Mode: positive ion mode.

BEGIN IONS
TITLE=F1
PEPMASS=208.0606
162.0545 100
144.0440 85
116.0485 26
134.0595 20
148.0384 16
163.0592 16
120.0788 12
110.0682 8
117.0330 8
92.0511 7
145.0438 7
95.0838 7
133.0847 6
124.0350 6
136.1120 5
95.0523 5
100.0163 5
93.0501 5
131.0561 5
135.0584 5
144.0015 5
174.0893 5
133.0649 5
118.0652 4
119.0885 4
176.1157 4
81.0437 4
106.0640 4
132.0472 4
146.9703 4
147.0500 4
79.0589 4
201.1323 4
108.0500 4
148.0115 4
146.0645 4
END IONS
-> Composition C10H10NO4+; not identified further. A better scan would help confirm this. RT = 1.7 min.
Annotated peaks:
  m/z 106.0640 C7H8N+
  m/z 116.0485 C8H6N+
  m/z 117.0330 C8H5O+
  m/z 118.0652 C8H8N+
  m/z 133.0649 C9H9O+
  m/z 134.0595 C8H8NO+
  m/z 144.0440 C9H6NO+
  m/z 148.0384 C8H6NO2+
  m/z 162.0545 C9H8NO2+

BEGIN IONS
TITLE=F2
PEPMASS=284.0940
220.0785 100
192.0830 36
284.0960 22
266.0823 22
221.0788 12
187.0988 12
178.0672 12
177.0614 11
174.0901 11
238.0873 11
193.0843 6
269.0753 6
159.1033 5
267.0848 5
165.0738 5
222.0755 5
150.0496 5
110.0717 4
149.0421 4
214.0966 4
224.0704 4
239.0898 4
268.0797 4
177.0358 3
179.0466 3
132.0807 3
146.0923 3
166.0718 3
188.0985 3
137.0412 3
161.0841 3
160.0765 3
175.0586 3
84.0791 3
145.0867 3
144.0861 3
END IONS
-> C13H18NO4S+; most likely C13H17NO4S as [M+H]+. No structure assigned. RT = 1.8 min.
Annotated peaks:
  m/z 149.0421 C9H9S+
  m/z 174.0901 C11H12NO+
  m/z 178.0672 C10H12NS+
  m/z 187.0988 C12H13NO+•
  m/z 192.0830 C11H14NS+
  m/z 220.0785 C12H14NOS+
  m/z 221.0788 C12H13O4+
  m/z 222.0755 C11H12NO4+
  m/z 266.0823 C13H16NO3S+
  m/z 284.0960 C13H18NO4S+ precursor

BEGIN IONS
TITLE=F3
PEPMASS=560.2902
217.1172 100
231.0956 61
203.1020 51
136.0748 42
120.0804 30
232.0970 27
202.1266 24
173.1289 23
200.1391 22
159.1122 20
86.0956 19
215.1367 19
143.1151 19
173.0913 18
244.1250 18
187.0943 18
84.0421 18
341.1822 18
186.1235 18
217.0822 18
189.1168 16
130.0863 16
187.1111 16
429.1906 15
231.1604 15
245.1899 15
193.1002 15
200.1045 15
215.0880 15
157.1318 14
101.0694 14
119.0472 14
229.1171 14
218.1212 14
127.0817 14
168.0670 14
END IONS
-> C24H42N5O10+; most likely C24H41N5O10 as [M+H]+. No structure assigned. Likely class: Polypeptides. A better scan would help confirm this. RT = 1.8 min.
Annotated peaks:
  m/z 86.0956 C5H12N+
  m/z 119.0472 C6H5N3+•
  m/z 120.0804 C8H10N+
  m/z 130.0863 C6H12NO2+
  m/z 136.0748 C8H10NO+
  m/z 159.1122 C7H15N2O2+
  m/z 168.0670 C11H8N2+•
  m/z 173.0913 C7H13N2O3+
  m/z 186.1235 C8H16N3O2+
  m/z 187.1111 C13H15O+
  m/z 193.1002 C15H13+
  m/z 200.1045 C11H12N4+•
  m/z 200.1391 C9H18N3O2+
  m/z 203.1020 C8H15N2O4+
  m/z 217.1172 C9H17N2O4+
  m/z 229.1171 C10H17N2O4+
  m/z 231.0956 C9H15N2O5+
  m/z 231.1604 C15H21NO+•
  m/z 341.1822 C17H27NO6+•
Chance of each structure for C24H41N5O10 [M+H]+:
  CCC(C)C(NC(=O)C(CCC(=O)O)NC(=O)C(N)C(C)O)C(=O)N1CCCC1C(=O)NC(C(=O)O)C(C)O (in silico) 10%
  CC(C)CC(NC(=O)C(CCC(=O)O)NC(=O)C(N)C(C)O)C(=O)N1CCCC1C(=O)NC(C(=O)O)C(C)O (in silico) 6%
  none of these 84%

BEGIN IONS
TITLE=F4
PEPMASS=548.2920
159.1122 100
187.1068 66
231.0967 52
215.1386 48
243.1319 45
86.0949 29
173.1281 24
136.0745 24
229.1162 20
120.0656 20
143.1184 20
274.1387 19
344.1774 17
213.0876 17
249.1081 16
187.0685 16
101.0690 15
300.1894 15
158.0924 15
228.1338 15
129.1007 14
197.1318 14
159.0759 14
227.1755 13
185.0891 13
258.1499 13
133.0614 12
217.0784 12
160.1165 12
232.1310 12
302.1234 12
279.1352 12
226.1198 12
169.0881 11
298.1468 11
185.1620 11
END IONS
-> C23H42N5O10+; most likely C23H41N5O10 as [M+H]+. No structure assigned. A better scan would help confirm this. RT = 1.8 min.
Annotated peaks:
  m/z 120.0656 C4H10NO3+
  m/z 129.1007 C6H13N2O+
  m/z 136.0745 C8H10NO+
  m/z 158.0924 C6H12N3O2+
  m/z 159.0759 C6H11N2O3+
  m/z 159.1122 C7H15N2O2+
  m/z 169.0881 C12H11N+•
  m/z 173.1281 C8H17N2O2+
  m/z 185.0891 C6H11N5O2+•
  m/z 187.0685 C5H9N5O3+•
  m/z 187.1068 C8H15N2O3+
  m/z 197.1318 C15H17+
  m/z 215.1386 C10H19N2O3+
  m/z 228.1338 C10H18N3O3+
  m/z 231.0967 C9H15N2O5+
  m/z 232.1310 C12H16N4O+•
  m/z 243.1319 C11H19N2O4+
  m/z 274.1387 C11H20N3O5+
  m/z 279.1352 C17H17N3O+•
  m/z 300.1894 C14H26N3O4+
Chance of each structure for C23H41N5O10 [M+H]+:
  CC(C)CC(NC(=O)C(NC(=O)C(N)CO)C(C)C)C(=O)NC(CCC(=O)O)C(=O)NC(C(=O)O)C(C)O (in silico) 11%
  none of these 89%

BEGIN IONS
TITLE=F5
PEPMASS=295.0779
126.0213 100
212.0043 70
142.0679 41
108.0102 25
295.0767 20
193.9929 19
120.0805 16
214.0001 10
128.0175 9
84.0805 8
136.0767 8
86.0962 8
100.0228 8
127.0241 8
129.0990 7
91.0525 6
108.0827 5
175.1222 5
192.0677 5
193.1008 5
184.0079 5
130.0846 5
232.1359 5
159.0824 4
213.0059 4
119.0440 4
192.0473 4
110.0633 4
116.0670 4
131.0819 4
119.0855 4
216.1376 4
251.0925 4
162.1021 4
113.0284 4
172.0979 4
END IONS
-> Tentative composition C10H19N2O4S2+. RT = 1.9 min.
Annotated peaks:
  m/z 84.0805 C5H10N+
  m/z 86.0962 C5H12N+
  m/z 108.0102 C2H6NO2S+
  m/z 119.0440 C3H7N2O3+
  m/z 120.0805 C8H10N+
  m/z 126.0213 C2H8NO3S+
  m/z 142.0679 C7H12NS+
  m/z 159.0824 C8H15OS+
  m/z 184.0079 C4H10NO3S2+
  m/z 192.0473 C10H10NOS+
  m/z 192.0677 C7H14NO3S+
  m/z 193.9929 C5H8NO3S2+
  m/z 212.0043 C5H10NO4S2+
  m/z 295.0767 C10H19N2O4S2+ precursor
Chance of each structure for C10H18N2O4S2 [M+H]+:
  CCC(C)C1=NC(C(=O)NCCS(=O)(=O)O)CS1 50%
  none of these 50%

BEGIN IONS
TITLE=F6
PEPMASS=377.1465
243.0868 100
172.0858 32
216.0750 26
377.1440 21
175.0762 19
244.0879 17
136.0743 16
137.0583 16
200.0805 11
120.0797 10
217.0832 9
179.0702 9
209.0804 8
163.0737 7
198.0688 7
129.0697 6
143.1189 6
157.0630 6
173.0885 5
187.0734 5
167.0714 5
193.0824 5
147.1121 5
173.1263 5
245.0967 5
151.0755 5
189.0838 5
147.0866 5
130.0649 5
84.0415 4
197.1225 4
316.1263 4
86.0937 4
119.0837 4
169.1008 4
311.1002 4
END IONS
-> [M+H]+ of C17H20N4O6; best candidate, uncertain: Riboflavin, Cc1cc2nc3c(=O)[nH]c(=O)nc-3n(CC(O)C(O)C(O)CO)c2cc1C. Likely class: Pteridines and derivatives. A better scan would help confirm this. RT = 1.9 min.
Annotated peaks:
  m/z 120.0797 C8H10N+
  m/z 129.0697 C10H9+
  m/z 130.0649 C9H8N+
  m/z 136.0743 C8H10NO+
  m/z 137.0583 C8H9O2+
  m/z 147.0866 C4H11N4O2+
  m/z 147.1121 C6H15N2O2+
  m/z 151.0755 C9H11O2+
  m/z 163.0737 C10H11O2+
  m/z 169.1008 C13H13+
  m/z 172.0858 C10H10N3+
  m/z 179.0702 C10H11O3+
  m/z 200.0805 C11H10N3O+
  m/z 216.0750 C11H10N3O2+
  m/z 243.0868 C12H11N4O2+
  m/z 377.1440 C17H21N4O6+ precursor
Chance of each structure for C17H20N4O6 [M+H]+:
  Riboflavin, Cc1cc2nc3c(=O)[nH]c(=O)nc-3n(CC(O)C(O)C(O)CO)c2cc1C 66%
  Cc1cc2nc(-c3nnco3)c(=O)n(CC(O)C(O)C(O)CO)c2cc1C 5%
  Cc1cc2nc3[nH]c(=O)n(CC(O)C(O)C(O)CO)c(=O)c3nc2cc1C 4%
  Cc1cccc2c1nc1c(=O)n(C)c(=O)nc-1n2CC(O)C(O)C(O)CO 3%
  none of these 22%

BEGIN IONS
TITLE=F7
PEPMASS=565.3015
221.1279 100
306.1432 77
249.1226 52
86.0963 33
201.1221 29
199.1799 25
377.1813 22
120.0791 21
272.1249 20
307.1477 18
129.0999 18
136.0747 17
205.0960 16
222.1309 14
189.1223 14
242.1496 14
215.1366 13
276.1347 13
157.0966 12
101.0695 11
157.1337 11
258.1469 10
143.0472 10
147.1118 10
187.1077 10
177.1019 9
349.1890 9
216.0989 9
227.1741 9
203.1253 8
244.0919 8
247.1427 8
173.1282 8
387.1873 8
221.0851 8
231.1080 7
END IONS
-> By mass alone: 173.1282 C8H17N2O2+, 157.0966 C7H13N2O2+, 147.1118 C6H15N2O2+, 136.0747 C8H10NO+, 86.0963 C5H12N+. Possible markers: 136.0747 (tyrosine immonium), 86.0963 (leucine or isoleucine immonium). No confident formula. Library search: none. RT = 1.9 min

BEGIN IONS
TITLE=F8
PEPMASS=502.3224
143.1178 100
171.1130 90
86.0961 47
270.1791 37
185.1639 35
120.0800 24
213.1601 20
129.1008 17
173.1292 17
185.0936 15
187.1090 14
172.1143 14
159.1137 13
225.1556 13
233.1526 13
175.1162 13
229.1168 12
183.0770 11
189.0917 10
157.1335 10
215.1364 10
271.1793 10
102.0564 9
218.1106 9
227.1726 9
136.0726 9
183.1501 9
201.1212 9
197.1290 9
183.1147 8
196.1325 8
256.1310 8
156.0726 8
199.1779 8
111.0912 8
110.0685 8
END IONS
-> C23H44N5O7+; most likely C23H43N5O7 as [M+H]+. No structure assigned. RT = 1.9 min.
Annotated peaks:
  m/z 86.0961 C5H12N+
  m/z 111.0912 C6H11N2+
  m/z 120.0800 C8H10N+
  m/z 129.1008 C6H13N2O+
  m/z 143.1178 C7H15N2O+
  m/z 157.1335 C8H17N2O+
  m/z 185.0936 C11H11N3+•
  m/z 185.1639 C10H21N2O+
  m/z 187.1090 C11H13N3+•
  m/z 196.1325 C11H18NO2+
  m/z 225.1556 C7H21N4O4+
  m/z 229.1168 C10H17N2O4+
  m/z 233.1526 C15H21O2+
  m/z 270.1791 C13H24N3O3+
  m/z 271.1793 C17H23N2O+

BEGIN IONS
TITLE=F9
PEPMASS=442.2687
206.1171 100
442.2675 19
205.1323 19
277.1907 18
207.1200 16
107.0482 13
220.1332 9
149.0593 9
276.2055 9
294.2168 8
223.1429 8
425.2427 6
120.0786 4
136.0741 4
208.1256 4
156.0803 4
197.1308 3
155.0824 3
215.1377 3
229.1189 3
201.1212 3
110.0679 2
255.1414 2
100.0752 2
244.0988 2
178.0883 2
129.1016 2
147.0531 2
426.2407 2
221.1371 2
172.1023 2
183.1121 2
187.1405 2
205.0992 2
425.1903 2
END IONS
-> C25H36N3O4+; most likely C25H35N3O4 as [M+H]+. No structure assigned. Likely class: Phenols. RT = 2.0 min.
Annotated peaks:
  m/z 107.0482 C7H7O+
  m/z 149.0593 C9H9O2+
  m/z 205.1323 C12H17N2O+
  m/z 206.1171 C12H16NO2+
  m/z 223.1429 C12H19N2O2+
  m/z 276.2055 C16H26N3O+
  m/z 277.1907 C16H25N2O2+
  m/z 294.2168 C16H28N3O2+
  m/z 425.2427 C25H33N2O4+
  m/z 442.2675 C25H36N3O4+ precursor
Chance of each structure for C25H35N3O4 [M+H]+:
  NCCCCN(CCCNC(=O)CCc1ccc(O)cc1)C(=O)CCc1ccc(O)cc1 (in silico) 11%
  O=C(CCc1ccc(O)cc1)NCCCCNCCCNC(=O)CCc1ccc(O)cc1 (in silico) 5%
  none of these 84%

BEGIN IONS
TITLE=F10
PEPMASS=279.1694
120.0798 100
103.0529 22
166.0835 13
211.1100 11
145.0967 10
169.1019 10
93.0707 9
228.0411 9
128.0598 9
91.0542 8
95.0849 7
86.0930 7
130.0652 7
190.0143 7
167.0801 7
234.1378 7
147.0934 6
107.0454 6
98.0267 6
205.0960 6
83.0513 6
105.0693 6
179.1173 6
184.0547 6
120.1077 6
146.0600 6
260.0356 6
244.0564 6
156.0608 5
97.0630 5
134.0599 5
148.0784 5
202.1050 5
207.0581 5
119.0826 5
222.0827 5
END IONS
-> C15H23N2O3+; most likely C15H22N2O3 as [M+H]+. No structure assigned. Likely class: Carboxylic acids and derivatives. RT = 2.0 min.
Annotated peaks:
  m/z 91.0542 C7H7+
  m/z 95.0849 C7H11+
  m/z 103.0529 C8H7+
  m/z 105.0693 C8H9+
  m/z 107.0454 C2H7N2O3+
  m/z 120.0798 C8H10N+
  m/z 130.0652 C9H8N+
  m/z 134.0599 C8H8NO+
  m/z 145.0967 C6H13N2O2+
  m/z 146.0600 C9H8NO+
  m/z 167.0801 C8H11N2O2+
  m/z 179.1173 C10H15N2O+
  m/z 205.0960 C11H13N2O2+

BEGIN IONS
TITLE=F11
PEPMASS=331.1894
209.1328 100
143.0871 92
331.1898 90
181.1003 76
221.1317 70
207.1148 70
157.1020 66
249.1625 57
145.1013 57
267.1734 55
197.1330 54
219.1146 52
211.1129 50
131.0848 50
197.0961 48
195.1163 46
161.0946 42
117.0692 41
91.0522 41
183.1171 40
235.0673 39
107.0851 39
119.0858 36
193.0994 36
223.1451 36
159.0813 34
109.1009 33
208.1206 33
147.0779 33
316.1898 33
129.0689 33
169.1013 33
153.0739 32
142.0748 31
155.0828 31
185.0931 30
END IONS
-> C20H27O4+; most likely C20H26O4 as [M+H]+. No structure assigned. RT = 2.0 min

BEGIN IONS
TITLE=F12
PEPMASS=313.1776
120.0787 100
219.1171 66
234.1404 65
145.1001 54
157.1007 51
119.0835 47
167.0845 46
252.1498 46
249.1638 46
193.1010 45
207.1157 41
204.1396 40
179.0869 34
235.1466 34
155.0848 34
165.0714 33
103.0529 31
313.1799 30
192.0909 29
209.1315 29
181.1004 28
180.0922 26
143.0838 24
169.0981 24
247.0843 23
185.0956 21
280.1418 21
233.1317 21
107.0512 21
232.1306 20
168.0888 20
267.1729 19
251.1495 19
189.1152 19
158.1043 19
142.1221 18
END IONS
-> By mass alone: 157.1007 C12H13+, 155.0848 C12H11+, 145.1001 C11H13+, 142.1221 C8H16NO+. No confident formula. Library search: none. RT = 2.0 min

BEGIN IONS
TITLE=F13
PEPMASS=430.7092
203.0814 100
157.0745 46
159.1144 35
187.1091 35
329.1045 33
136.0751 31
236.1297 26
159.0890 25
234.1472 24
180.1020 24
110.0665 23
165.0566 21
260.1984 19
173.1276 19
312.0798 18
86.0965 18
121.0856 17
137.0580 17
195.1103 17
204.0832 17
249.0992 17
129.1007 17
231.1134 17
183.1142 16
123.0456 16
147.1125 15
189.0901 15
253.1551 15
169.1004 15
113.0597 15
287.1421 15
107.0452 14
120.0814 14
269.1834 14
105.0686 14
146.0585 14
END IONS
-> By mass alone: 173.1276 C8H17N2O2+, 169.1004 C13H13+, 147.1125 C6H15N2O2+, 136.0751 C8H10NO+, 121.0856 C5H13O3+, 113.0597 C6H9O2+, 86.0965 C5H12N+. Possible markers: 136.0751 (tyrosine immonium), 86.0965 (leucine or isoleucine immonium). No confident formula. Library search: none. RT = 2.0 min

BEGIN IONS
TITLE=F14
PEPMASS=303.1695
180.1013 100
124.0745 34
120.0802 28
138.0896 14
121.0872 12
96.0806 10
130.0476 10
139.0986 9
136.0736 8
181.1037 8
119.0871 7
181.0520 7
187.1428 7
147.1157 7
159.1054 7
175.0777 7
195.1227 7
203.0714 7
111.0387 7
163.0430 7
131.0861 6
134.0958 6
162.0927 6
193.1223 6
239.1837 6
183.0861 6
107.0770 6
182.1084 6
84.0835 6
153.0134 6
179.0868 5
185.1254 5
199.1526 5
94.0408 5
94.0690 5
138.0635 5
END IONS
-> C17H23N2O3+; most likely C17H22N2O3 as [M+H]+. No structure assigned. RT = 2.0 min.
Annotated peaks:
  m/z 96.0806 C6H10N+
  m/z 120.0802 C8H10N+
  m/z 121.0872 C8H11N+•
  m/z 124.0745 C7H10NO+
  m/z 134.0958 C9H12N+
  m/z 147.1157 C11H15+
  m/z 180.1013 C10H14NO2+
  m/z 187.1428 C9H19N2O2+
  m/z 193.1223 C12H17O2+

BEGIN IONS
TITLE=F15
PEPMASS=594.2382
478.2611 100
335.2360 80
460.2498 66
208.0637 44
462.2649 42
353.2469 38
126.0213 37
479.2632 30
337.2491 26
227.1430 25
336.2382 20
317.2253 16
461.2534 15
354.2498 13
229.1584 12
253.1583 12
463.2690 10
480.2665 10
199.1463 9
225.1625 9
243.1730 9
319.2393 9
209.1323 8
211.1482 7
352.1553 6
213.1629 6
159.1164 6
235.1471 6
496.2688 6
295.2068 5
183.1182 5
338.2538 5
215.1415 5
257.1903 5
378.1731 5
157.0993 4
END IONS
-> C26H44NO10S2+; most likely C26H43NO10S2 as [M+H]+. No structure assigned. Likely class: Steroids and steroid derivatives. RT = 2.1 min.
Annotated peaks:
  m/z 126.0213 C2H8NO3S+
  m/z 159.1164 C12H15+
  m/z 199.1463 C15H19+
  m/z 208.0637 C7H14NO4S+
  m/z 209.1323 C16H17+
  m/z 213.1629 C16H21+
  m/z 215.1415 C15H19O+
  m/z 225.1625 C17H21+
  m/z 229.1584 C16H21O+
  m/z 235.1471 C18H19+
  m/z 243.1730 C17H23O+
  m/z 253.1583 C18H21O+
  m/z 295.2068 C18H31OS+
  m/z 317.2253 C24H29+
  m/z 319.2393 C24H31+
  m/z 335.2360 C24H31O+
  m/z 352.1553 C18H26NO4S+
  m/z 353.2469 C24H33O2+
  m/z 378.1731 C16H28NO9+
  m/z 478.2611 C22H40NO10+
  m/z 496.2688 C26H42NO6S+
Chance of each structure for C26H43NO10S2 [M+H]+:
  CC(CCC(=O)NCCS(=O)(=O)O)C1CCC2C3C(=O)CC4CC(OS(=O)(=O)O)CCC4(C)C3CC(O)C12C (in silico) 4%
  CC(CCC(=O)NCCS(=O)(=O)O)C1CCC2C3C(OS(=O)(=O)O)CC4CC(=O)CCC4(C)C3CC(O)C12C (in silico) 3%
  CC(CCC(=O)NCCS(=O)(=O)O)C1CCC2C3C(O)CC4CC(=O)CCC4(C)C3CC(OS(=O)(=O)O)C12C (in silico) 3%
  none of these 90%

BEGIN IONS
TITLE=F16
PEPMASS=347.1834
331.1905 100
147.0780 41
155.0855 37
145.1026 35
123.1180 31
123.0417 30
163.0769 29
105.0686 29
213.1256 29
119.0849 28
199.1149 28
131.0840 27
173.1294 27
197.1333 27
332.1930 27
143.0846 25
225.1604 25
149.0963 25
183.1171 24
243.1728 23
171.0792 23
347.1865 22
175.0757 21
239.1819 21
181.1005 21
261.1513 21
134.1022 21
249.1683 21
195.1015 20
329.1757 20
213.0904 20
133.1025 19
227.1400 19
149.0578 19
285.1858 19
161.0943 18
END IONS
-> Composition C20H27O5+; not identified further. A better scan would help confirm this. RT = 2.1 min

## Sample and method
Sample origin: Mus musculus
MS platform: impact
Genotype: ApoE knockout
Material: feces
Data set: ApoE-Knockout Mice Hypoxia Antibiotics
Keywords: Fecal, Mouse, Hypoxia
MassIVE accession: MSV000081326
